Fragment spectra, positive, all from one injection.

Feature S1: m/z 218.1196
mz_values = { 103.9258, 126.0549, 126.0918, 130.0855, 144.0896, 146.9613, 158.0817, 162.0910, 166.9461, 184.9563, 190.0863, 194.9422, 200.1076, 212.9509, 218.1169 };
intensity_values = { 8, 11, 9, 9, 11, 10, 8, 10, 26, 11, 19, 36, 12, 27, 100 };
By mass alone: 126.0918 C7H12NO+. tR 2.2 min.

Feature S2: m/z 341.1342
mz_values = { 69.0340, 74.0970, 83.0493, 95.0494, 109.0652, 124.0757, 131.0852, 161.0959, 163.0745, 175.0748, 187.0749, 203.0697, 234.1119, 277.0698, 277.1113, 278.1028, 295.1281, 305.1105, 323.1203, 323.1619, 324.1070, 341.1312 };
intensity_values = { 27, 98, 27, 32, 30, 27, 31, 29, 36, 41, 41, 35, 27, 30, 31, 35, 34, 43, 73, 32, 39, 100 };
Tentative composition C15H21N2O7+. A better scan would help confirm this. tR 1.9 min.
Fragment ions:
- 69.0340: C4H5O+
- 74.0970: C4H12N+
- 83.0493: C5H7O+
- 95.0494: C6H7O+
- 109.0652: C7H9O+
- 124.0757: C7H10NO+
- 131.0852: C10H11+
- 161.0959: C11H13O+
- 278.1028: C14H16NO5+ loss of CH5NO2

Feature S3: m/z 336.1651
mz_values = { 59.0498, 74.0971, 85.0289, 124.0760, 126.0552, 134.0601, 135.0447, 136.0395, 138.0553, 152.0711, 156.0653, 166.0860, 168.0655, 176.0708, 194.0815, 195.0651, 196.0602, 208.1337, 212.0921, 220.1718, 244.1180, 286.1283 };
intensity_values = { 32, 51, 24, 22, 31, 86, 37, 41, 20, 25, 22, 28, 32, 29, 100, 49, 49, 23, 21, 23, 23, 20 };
Likely formula C14H25NO8 ([M+H]+, ion C14H26NO8+). tR 1.8 min.
Fragment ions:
- 59.0498: C3H7O+
- 74.0971: C4H12N+
- 85.0289: C4H5O2+
- 124.0760: C7H10NO+
- 126.0552: C6H8NO2+
- 134.0601: C8H8NO+
- 135.0447: C8H7O2+
- 136.0395: C7H6NO2+
- 138.0553: C7H8NO2+
- 152.0711: C8H10NO2+
- 156.0653: C7H10NO3+
- 166.0860: C9H12NO2+
- 168.0655: C8H10NO3+
- 176.0708: C10H10NO2+
- 208.1337: C12H18NO2+
- 244.1180: C11H18NO5+ loss of C3H8O3

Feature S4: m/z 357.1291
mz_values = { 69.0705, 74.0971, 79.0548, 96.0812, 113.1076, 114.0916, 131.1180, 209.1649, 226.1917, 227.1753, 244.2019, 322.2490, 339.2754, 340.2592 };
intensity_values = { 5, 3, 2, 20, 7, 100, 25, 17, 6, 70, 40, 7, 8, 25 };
Tentative composition C15H21N2O8+. This ion alone may not settle the call. tR 1.7 min.
Fragment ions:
- 69.0705: C5H9+
- 96.0812: C6H10N+
- 113.1076: C6H13N2+
- 114.0916: C6H12NO+
- 131.1180: C6H15N2O+

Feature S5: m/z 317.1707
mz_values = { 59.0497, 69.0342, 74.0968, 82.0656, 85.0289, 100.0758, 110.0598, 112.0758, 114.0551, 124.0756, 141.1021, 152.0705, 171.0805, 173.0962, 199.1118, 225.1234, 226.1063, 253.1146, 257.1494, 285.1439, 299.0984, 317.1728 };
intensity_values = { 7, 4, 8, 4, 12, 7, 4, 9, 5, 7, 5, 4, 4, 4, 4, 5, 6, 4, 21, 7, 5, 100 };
Tentative composition C14H25N2O6+. tR 2.0 min.
Fragment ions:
- 59.0497: C3H7O+
- 69.0342: C4H5O+
- 74.0968: C4H12N+
- 82.0656: C5H8N+
- 85.0289: C4H5O2+
- 100.0758: C5H10NO+
- 110.0598: C6H8NO+
- 112.0758: C6H10NO+
- 114.0551: C5H8NO2+
- 124.0756: C7H10NO+
- 141.1021: C7H13N2O+
- 152.0705: C8H10NO2+
- 171.0805: C12H11O+
- 173.0962: C12H13O+
- 225.1234: C11H17N2O3+ loss of C3H8O3
- 317.1728: C14H25N2O6+ (precursor)

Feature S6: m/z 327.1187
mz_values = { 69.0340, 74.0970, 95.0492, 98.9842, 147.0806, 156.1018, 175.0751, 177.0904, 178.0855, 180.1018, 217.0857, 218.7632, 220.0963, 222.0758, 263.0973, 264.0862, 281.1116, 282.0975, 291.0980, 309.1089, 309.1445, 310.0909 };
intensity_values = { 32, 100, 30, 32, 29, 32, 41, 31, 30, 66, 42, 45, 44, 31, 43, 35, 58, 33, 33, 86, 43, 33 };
Tentative composition C14H19N2O7+. tR 1.8 min.
Fragment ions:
- 69.0340: C4H5O+
- 74.0970: C4H12N+
- 95.0492: C6H7O+
- 147.0806: C10H11O+
- 156.1018: C8H14NO2+
- 175.0751: C11H11O2+
- 180.1018: C10H14NO2+
- 217.0857: C13H13O3+
- 222.0758: C11H12NO4+
- 282.0975: C13H16NO6+ loss of CH3NO
- 291.0980: C14H15N2O5+ loss of 2 H2O
- 309.1089: C14H17N2O6+ loss of H2O

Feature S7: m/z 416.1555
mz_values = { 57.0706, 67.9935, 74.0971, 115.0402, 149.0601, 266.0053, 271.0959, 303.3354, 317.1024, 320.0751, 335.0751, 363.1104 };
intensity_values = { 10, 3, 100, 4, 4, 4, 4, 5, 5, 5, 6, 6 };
By mass alone: 74.0971 C4H12N+. Formula candidates: C18H26NO10+ (score 0.41, explains 47%). tR 2.1 min.

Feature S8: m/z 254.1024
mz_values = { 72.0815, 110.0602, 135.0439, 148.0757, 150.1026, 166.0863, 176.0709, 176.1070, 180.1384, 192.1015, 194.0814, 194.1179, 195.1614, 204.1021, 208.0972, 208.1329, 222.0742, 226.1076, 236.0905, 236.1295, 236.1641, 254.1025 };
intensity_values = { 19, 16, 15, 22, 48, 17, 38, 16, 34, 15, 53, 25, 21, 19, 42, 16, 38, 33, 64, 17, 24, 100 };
Tentative composition C12H16NO5+. tR 2.1 min.
Fragment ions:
- 72.0815: C4H10N+
- 110.0602: C6H8NO+
- 135.0439: C8H7O2+
- 148.0757: C9H10NO+
- 166.0863: C9H12NO2+ loss of C3H4O3
- 176.0709: C10H10NO2+ loss of C2H6O3
- 176.1070: C11H14NO+ loss of CH2O4
- 192.1015: C11H14NO2+ loss of CH2O3
- 194.0814: C10H12NO3+ loss of C2H4O2
- 208.0972: C11H14NO3+ loss of CH2O2
- 226.1076: C11H16NO4+ loss of CO
- 254.1025: C12H16NO5+ (precursor)

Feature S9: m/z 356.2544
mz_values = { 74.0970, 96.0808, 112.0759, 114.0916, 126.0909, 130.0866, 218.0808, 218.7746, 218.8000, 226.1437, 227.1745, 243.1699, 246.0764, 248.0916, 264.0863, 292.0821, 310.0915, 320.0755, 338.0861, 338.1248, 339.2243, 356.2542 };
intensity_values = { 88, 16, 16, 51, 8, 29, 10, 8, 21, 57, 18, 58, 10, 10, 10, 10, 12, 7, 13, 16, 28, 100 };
Likely formula C18H33N3O4 ([M+H]+, ion C18H34N3O4+). tR 1.8 min.
Fragment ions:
- 74.0970: C4H12N+
- 96.0808: C6H10N+
- 112.0759: C6H10NO+
- 114.0916: C6H12NO+
- 126.0909: C7H12NO+
- 130.0866: C6H12NO2+
- 226.1437: C12H20NO3+
- 356.2542: C18H34N3O4+ (precursor)

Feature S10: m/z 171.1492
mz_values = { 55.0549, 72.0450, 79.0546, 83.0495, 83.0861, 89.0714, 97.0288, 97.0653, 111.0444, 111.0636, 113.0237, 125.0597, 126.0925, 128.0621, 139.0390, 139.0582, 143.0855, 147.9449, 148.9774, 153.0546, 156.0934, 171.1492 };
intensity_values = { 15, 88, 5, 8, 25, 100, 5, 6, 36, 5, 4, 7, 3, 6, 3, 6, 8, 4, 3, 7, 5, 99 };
[M+H]+ of C9H18N2O; best candidate, uncertain: 3-Cyclohexyl-1,1-dimethylurea, CN(C)C(=O)NC1CCCCC1. tR 2.1 min.
Fragment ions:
- 55.0549: C4H7+
- 72.0450: C3H6NO+ loss of C6H13N
- 79.0546: C6H7+ loss of C3H12N2O
- 83.0495: C5H7O+ loss of C4H12N2
- 83.0861: C6H11+ loss of C3H8N2O
- 89.0714: C3H9N2O+ loss of C6H10
- 97.0653: C6H9O+ loss of C3H10N2
- 171.1492: C9H19N2O+ (precursor)
Possible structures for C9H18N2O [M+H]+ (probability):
- 0.50 3-Cyclohexyl-1,1-dimethylurea, CN(C)C(=O)NC1CCCCC1
- 0.50 not listed

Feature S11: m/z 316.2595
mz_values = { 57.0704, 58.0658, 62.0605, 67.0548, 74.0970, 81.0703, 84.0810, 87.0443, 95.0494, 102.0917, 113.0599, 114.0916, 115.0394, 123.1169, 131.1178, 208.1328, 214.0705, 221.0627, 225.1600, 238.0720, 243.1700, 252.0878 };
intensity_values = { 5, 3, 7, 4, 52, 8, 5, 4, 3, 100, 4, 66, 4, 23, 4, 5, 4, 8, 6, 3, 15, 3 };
Formula candidates: C16H34N3O3+ (score 0.53, explains 72%). The first would be C16H33N3O3 as [M+H]+. If C16H34N3O3+: main product ions: 123.1169 C9H15+, 114.0916 C6H12NO+, 102.0917 C5H12NO+, 84.0810 C5H10N+, 81.0703 C6H9+, 74.0970 C4H12N+, 62.0605 C2H8NO+, 57.0704 C4H9+. tR 2.1 min.

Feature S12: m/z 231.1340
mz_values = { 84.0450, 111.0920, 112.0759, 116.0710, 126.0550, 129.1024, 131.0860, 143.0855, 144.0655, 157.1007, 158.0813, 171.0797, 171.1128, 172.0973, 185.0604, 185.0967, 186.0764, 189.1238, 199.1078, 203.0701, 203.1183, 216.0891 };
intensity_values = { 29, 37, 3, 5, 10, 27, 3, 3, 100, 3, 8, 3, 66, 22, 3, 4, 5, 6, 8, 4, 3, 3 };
Likely formula C10H18N2O4 ([M+H]+, ion C10H19N2O4+). Class: Carboxylic acids and derivatives. tR 1.9 min.
Fragment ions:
- 84.0450: C4H6NO+
- 111.0920: C6H11N2+
- 116.0710: C5H10NO2+
- 126.0550: C6H8NO2+
- 129.1024: C6H13N2O+
- 144.0655: C6H10NO3+ loss of C4H9NO
- 158.0813: C7H12NO3+ loss of C3H7NO
- 171.1128: C8H15N2O2+ loss of C2H4O2
- 172.0973: C8H14NO3+ loss of C2H5NO
- 186.0764: C8H12NO4+ loss of C2H7N
- 189.1238: C8H17N2O3+ loss of C2H2O
- 199.1078: C9H15N2O3+ loss of CH4O

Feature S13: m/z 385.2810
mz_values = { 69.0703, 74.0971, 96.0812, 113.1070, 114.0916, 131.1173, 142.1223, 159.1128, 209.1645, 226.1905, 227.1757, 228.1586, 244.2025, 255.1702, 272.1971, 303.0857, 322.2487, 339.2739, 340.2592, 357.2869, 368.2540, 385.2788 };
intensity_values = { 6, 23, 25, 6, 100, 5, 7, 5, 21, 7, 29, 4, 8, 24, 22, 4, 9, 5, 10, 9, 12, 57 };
Formula candidates: C19H37N4O4+ (score 0.95, explains 54%). The first would be C19H36N4O4 as [M+H]+. If C19H37N4O4+: fragments: 357.2869 C18H37N4O3+, 272.1971 C13H26N3O3+, 255.1702 C13H23N2O3+, 244.2025 C12H26N3O2+, 227.1757 C12H23N2O2+, 209.1645 C12H21N2O+, 159.1128 C7H15N2O2+, 142.1223 C8H16NO+, 131.1173 C6H15N2O+, 114.0916 C6H12NO+, 113.1070 C6H13N2+, 96.0812 C6H10N+, 74.0971 C4H12N+, 69.0703 C5H9+. tR 2.3 min.

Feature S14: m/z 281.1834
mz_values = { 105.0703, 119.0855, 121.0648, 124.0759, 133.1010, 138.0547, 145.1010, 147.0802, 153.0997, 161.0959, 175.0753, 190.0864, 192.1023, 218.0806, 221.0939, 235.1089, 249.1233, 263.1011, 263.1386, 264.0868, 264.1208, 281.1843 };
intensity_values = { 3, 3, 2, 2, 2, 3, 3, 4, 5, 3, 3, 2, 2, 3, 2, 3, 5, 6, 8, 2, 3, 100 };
The ion is C13H26N2NaO3+. This ion alone may not settle the call. tR 2.2 min.

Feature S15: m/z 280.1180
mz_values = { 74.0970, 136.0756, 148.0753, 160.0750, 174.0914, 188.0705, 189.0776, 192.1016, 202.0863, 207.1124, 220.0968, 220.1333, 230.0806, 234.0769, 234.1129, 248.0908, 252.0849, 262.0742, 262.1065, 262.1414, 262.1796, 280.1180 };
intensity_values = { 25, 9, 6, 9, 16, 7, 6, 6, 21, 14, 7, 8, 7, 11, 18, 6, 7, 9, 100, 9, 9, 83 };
The ion is C14H18NO5+. A better scan would help confirm this. tR 2.0 min.

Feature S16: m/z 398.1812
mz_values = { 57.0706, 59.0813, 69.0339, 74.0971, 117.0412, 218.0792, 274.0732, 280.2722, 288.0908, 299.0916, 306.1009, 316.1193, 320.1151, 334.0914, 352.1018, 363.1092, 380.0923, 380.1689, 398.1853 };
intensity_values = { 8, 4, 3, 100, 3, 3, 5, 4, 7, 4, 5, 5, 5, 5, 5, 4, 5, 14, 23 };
Formula candidates: C19H28NO8+ (score 0.82, explains 37%). The first would be C19H27NO8 as [M+H]+. If C19H28NO8+: assigned ions: 316.1193 C17H18NO5+, 299.0916 C17H15O5+, 74.0971 C4H12N+, 57.0706 C4H9+. tR 2.1 min.

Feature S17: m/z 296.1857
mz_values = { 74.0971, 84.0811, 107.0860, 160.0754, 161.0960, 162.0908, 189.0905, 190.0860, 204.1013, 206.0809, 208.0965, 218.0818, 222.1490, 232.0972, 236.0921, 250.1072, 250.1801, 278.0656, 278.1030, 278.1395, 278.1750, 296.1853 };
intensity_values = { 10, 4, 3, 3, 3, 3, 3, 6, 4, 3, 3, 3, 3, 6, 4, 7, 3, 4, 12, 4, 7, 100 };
Tentative composition C16H26NO4+. tR 2.2 min.

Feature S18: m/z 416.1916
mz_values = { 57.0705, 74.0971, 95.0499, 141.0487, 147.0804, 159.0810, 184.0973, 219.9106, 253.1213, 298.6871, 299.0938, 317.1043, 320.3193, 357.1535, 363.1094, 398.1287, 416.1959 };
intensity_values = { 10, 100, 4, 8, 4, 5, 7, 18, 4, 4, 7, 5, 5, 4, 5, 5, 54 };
By mass alone: 74.0971 C4H12N+, 57.0705 C4H9+. tR 2.2 min.

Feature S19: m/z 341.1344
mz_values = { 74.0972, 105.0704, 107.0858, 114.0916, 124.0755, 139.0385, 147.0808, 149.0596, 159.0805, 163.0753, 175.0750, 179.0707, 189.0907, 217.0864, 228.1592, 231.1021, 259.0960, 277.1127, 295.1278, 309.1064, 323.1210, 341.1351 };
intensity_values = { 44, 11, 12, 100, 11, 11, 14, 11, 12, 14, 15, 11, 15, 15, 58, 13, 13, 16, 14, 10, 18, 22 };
Tentative composition C15H21N2O7+. This ion alone may not settle the call. tR 2.3 min.
Fragment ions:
- 74.0972: C4H12N+
- 105.0704: C8H9+
- 107.0858: C8H11+
- 114.0916: C6H12NO+
- 124.0755: C7H10NO+
- 139.0385: C7H7O3+
- 147.0808: C10H11O+
- 149.0596: C9H9O2+
- 159.0805: C11H11O+
- 163.0753: C10H11O2+
- 175.0750: C11H11O2+
- 179.0707: C10H11O3+
- 189.0907: C12H13O2+
- 217.0864: C13H13O3+
- 231.1021: C14H15O3+
- 341.1351: C15H21N2O7+ (precursor)

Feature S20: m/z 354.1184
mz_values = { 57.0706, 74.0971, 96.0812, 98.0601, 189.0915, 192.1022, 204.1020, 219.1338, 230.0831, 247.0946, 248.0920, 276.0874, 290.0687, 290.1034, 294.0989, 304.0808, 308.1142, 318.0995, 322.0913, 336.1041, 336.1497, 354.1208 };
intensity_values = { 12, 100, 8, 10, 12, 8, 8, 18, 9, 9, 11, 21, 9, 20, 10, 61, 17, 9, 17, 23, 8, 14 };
Tentative composition C16H20NO8+. tR 2.3 min.
Fragment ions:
- 57.0706: C4H9+
- 74.0971: C4H12N+
- 96.0812: C6H10N+
- 98.0601: C5H8NO+
- 189.0915: C12H13O2+
- 192.1022: C11H14NO2+
- 204.1020: C12H14NO2+
- 248.0920: C13H14NO4+
- 276.0874: C14H14NO5+ loss of C2H6O3
- 290.1034: C15H16NO5+ loss of CH2O2 + H2O
- 294.0989: C14H16NO6+ loss of C2H4O2
- 308.1142: C15H18NO6+ loss of CH2O2
- 354.1208: C16H20NO8+ (precursor)

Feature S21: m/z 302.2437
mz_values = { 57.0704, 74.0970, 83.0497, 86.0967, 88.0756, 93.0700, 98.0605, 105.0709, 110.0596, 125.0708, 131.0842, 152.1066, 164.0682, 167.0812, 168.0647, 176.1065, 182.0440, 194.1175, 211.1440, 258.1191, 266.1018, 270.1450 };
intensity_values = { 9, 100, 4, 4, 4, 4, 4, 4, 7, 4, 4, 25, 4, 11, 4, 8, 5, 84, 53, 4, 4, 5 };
Tentative composition C15H32N3O3+. This ion alone may not settle the call. tR 1.9 min.

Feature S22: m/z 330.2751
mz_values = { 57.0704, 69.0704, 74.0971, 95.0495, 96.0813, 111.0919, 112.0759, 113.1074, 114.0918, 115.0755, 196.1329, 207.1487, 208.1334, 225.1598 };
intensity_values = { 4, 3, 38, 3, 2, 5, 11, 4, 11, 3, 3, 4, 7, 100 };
Tentative composition C17H36N3O3+. This ion alone may not settle the call. Some main peaks are unassigned, so the spectrum may be mixed. tR 2.3 min.

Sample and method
Source given for the study: environmental samples
Instrument: Q Exactive
Setting: CTD cast seawater
Material: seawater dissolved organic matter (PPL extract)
Method: LC-MS/MS positive mode, Q Exactive
Study: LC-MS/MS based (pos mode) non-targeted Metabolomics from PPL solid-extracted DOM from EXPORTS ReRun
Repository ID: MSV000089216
